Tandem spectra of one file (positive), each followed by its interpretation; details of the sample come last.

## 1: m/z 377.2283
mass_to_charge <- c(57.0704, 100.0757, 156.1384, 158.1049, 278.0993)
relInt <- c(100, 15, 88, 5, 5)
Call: Small ions: 156.1384 C9H18NO+, 100.0757 C5H10NO+, 57.0704 C4H9+. Ranked ion formulas (unconfirmed): C17H33N2O7+ (score 0.21, explains 86%). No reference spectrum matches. Retention time: 475 s.

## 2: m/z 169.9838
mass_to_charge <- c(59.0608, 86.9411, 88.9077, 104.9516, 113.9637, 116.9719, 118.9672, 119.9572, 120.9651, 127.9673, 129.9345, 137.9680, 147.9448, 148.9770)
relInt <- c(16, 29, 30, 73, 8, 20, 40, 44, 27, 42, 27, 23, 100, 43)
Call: Likely inorganic or metal-containing ion. Estimated probability 0.65. Retention time: 711 s.

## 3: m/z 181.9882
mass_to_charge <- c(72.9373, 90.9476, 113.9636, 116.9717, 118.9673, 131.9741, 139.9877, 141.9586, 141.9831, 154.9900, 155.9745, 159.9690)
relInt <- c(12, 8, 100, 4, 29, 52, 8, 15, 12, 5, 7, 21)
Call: Likely inorganic or metal-containing ion. Estimated probability 0.80. Retention time: 710 s.

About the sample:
Organism: Homo sapiens
Acquired on: Q Exactive
Study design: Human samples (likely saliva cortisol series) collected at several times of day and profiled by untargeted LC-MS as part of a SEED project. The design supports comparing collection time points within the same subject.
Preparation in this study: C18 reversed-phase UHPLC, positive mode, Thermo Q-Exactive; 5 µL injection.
Run details: method: C18 reversed-phase, positive mode, Q Exactive; time: waking
Title: SEED - - part 1 Jan 2018
Tags: SEED, Human
